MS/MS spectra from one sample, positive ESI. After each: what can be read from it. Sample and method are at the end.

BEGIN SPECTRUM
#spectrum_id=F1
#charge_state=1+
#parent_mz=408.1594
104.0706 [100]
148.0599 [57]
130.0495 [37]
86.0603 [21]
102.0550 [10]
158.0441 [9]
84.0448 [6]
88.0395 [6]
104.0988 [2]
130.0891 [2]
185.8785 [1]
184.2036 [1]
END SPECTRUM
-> Ion formula probably C15H26N3O10+. This ion alone may not settle the call. It comes off at 603 s. Energy setting: 35.
Peak formulas, by exact mass: 84.0448 C4H6NO+ | 86.0603 C4H8NO+ | 88.0395 C3H6NO2+ | 102.0550 C4H8NO2+ | 104.0706 C4H10NO2+ | 130.0495 C5H8NO3+ | 148.0599 C5H10NO4+ | 158.0441 C6H8NO4+

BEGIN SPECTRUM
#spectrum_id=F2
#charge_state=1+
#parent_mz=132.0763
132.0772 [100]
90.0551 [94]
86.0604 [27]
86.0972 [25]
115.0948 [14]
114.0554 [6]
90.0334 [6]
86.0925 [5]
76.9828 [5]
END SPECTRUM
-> By mass alone: 90.0551 C3H8NO2+, 86.0604 C4H8NO+. It comes off at 610 s. Energy setting: 35.

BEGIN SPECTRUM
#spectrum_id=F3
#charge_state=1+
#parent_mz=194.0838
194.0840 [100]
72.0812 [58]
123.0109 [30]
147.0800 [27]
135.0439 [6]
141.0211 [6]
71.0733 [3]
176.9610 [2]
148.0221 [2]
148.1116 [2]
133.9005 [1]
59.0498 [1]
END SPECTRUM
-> Ion formula probably C7H16NO3S+. It comes off at 616 s. Energy setting: 35.
Peak formulas, by exact mass: 72.0812 C4H10N+ | 123.0109 C3H7O3S+ (C4H9N lost) | 194.0840 C7H16NO3S+ (precursor)

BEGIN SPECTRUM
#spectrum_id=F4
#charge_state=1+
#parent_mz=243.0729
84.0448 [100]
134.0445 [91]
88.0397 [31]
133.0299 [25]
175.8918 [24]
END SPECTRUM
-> The ion is C6H16N2O6P+. This scan alone may not settle the call. It comes off at 616 s. Energy setting: 35.

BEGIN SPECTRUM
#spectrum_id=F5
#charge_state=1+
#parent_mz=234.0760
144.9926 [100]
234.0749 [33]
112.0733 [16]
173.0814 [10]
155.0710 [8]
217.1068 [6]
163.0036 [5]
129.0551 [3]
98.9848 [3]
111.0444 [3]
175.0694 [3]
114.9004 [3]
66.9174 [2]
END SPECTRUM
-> Tentatively C[N+](C)(CCO)CCCS(=O)(=O)[O-] (C7H17NO4S, [M+Na]+). Class: Organic sulfonic acids and derivatives. It comes off at 619 s. Energy setting: 35.
Structure candidates for C7H17NO4S [M+Na]+, most likely first: C[N+](C)(CCO)CCCS(=O)(=O)[O-]: 59% | none of these: 41%
Peak formulas, by exact mass: 112.0733 C4H11NNaO+ | 144.9926 C3H6NaO3S+ (C4H11NO lost) | 163.0036 C3H8NaO4S+ (C4H9N lost) | 234.0749 C7H17NNaO4S+ (precursor)

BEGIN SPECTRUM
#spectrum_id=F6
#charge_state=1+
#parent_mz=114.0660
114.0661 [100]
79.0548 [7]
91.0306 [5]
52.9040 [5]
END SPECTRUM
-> Ion formula probably C4H8N3O+. The spectrum may be mixed. It comes off at 623 s. Energy setting: 35.

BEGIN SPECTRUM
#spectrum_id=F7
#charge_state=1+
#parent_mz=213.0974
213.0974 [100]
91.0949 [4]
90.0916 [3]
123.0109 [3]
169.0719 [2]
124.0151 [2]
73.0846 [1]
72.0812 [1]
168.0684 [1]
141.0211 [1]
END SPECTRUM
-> The ion is C7H18NO4S+. Class: Organic sulfonic acids and derivatives. The selected precursor is its M+1 isotope peak. It comes off at 623 s. Energy setting: 35.

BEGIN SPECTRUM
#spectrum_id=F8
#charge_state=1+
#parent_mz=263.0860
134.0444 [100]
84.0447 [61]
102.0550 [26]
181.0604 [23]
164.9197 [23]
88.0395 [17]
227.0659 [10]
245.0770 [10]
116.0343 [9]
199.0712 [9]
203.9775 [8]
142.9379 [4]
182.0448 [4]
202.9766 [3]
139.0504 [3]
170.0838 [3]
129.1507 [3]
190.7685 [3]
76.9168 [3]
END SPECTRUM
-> Likely NC(CCC(=O)O)C(=O)NC(CC(=O)O)C(=O)O or a close isomer (C9H14N2O7, [M+H]+). It comes off at 626 s. Energy setting: 35.
Structure candidates for C9H14N2O7 [M+H]+, most likely first: NC(CCC(=O)O)C(=O)NC(CC(=O)O)C(=O)O: 70% | Glutamylaspartate, NC(CCC(=O)NC(CC(=O)O)C(=O)O)C(=O)O: 7% | none of these: 23%
Peak formulas, by exact mass: 84.0447 C4H6NO+ | 88.0395 C3H6NO2+ | 102.0550 C4H8NO2+ | 116.0343 C4H6NO3+ | 134.0444 C4H8NO4+ | 181.0604 C8H9N2O3+ (CH6O4 lost) | 199.0712 C8H11N2O4+ (CH2O2 + H2O lost) | 227.0659 C9H11N2O5+ (2 H2O lost) | 245.0770 C9H13N2O6+ (H2O lost)

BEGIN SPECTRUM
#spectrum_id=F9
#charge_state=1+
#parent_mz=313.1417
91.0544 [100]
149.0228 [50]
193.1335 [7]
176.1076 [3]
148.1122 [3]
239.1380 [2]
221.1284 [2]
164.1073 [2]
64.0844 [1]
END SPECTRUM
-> Likely Benzyl butyl phthalate, CCCCOC(=O)c1ccccc1C(=O)OCc1ccccc1 or a close isomer (C19H20O4, [M+H]+). It comes off at 630 s. Energy setting: 35.
Structure candidates for C19H20O4 [M+H]+, most likely first: Benzyl butyl phthalate, CCCCOC(=O)c1ccccc1C(=O)OCc1ccccc1: 86% | none of these: 14%
Peak formulas, by exact mass: 91.0544 C7H7+ | 149.0228 C8H5O3+

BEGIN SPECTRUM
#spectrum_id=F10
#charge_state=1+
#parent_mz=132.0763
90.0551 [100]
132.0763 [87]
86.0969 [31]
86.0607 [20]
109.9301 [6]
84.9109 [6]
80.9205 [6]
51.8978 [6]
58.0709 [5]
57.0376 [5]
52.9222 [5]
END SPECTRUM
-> By mass alone: 90.0551 C3H8NO2+, 86.0607 C4H8NO+. It comes off at 633 s. Energy setting: 35.

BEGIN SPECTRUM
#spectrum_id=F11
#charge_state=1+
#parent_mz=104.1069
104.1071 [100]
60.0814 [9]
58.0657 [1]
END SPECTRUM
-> Ion formula probably C5H14NO+. It comes off at 637 s. Energy setting: 35.
Peak formulas, by exact mass: 58.0657 C3H8N+ (C2H6O lost) | 60.0814 C3H10N+ (C2H4O lost) | 104.1071 C5H14NO+ (precursor)

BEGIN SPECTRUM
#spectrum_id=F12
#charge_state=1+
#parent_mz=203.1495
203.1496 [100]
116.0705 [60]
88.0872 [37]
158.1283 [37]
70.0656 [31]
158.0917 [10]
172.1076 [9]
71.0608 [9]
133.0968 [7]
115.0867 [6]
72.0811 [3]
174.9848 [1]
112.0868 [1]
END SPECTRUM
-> Tentatively Symmetric dimethylarginine, CN=C(NC)NCCCC(N)C(=O)O (C8H18N4O2, [M+H]+). Class: Carboxylic acids and derivatives. It comes off at 637 s. Energy setting: 35.
Structure candidates for C8H18N4O2 [M+H]+, most likely first: Symmetric dimethylarginine, CN=C(NC)NCCCC(N)C(=O)O: 53% | N,N-dimethylarginine, [H]N=C(NCCCC(N)C(=O)O)N(C)C: 12% | none of these: 35%
Peak formulas, by exact mass: 70.0656 C4H8N+ | 71.0608 C3H7N2+ | 72.0811 C4H10N+ | 88.0872 C3H10N3+ | 115.0867 C5H11N2O+ (C3H8N2O lost) | 116.0705 C5H10NO2+ (C3H9N3 lost) | 133.0968 C5H13N2O2+ (C3H6N2 lost) | 158.0917 C6H12N3O2+ (C2H7N lost) | 158.1283 C7H16N3O+ (CH3NO lost) | 172.1076 C7H14N3O2+ (CH5N lost) | 203.1496 C8H19N4O2+ (precursor)

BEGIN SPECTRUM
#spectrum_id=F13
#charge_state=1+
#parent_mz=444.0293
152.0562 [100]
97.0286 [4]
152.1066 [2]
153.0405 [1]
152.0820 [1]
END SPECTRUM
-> Likely Guanosine diphosphate, Nc1nc(=O)c2ncn(C3OC(COP(=O)(O)OP(=O)(O)O)C(O)C3O)c2[nH]1 (C10H15N5O11P2, [M+H]+). Class: Purine nucleotides. It comes off at 637 s. Energy setting: 35.
Structure candidates for C10H15N5O11P2 [M+H]+, most likely first: Guanosine diphosphate, Nc1nc(=O)c2ncn(C3OC(COP(=O)(O)OP(=O)(O)O)C(O)C3O)c2[nH]1: 74% | none of these: 26%
Peak formulas, by exact mass: 97.0286 C5H5O2+

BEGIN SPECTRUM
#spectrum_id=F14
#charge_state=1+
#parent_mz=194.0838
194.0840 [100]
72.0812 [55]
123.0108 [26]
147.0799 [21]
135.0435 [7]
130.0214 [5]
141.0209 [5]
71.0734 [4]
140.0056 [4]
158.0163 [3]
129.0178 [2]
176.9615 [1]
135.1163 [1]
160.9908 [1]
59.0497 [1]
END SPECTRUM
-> Ion formula probably C7H16NO3S+. It comes off at 640 s. Energy setting: 35.
Peak formulas, by exact mass: 72.0812 C4H10N+ | 123.0108 C3H7O3S+ (C4H9N lost) | 194.0840 C7H16NO3S+ (precursor)

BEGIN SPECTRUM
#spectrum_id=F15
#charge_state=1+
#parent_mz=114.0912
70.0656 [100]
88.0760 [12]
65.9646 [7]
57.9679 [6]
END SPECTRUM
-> C6H12NO+; most likely C6H11NO as [M+H]+. No structure assigned. It comes off at 647 s. Energy setting: 35.
Structure candidates for C6H11NO [M+H]+, most likely first: 2,4,5-trimethyl-2,5-dihydro-1,3-oxazole, CC1=NC(C)OC1C: 14% | none of these: 86%
Peak formulas, by exact mass: 70.0656 C4H8N+ (C2H4O lost) | 88.0760 C4H10NO+ (C2H2 lost)

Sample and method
Organism: Mus musculus
MS platform: Thermo Q Exactive Orbitrap
Preparation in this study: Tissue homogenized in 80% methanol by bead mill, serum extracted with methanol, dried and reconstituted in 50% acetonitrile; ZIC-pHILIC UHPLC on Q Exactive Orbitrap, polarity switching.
Run details: health: normal pregnancy (euglycemic); time: embryonic day 15; material: fetal brain; treatment: 13C-glucose infusion of dam for 3 hours; genotype: wild type dam
Dataset: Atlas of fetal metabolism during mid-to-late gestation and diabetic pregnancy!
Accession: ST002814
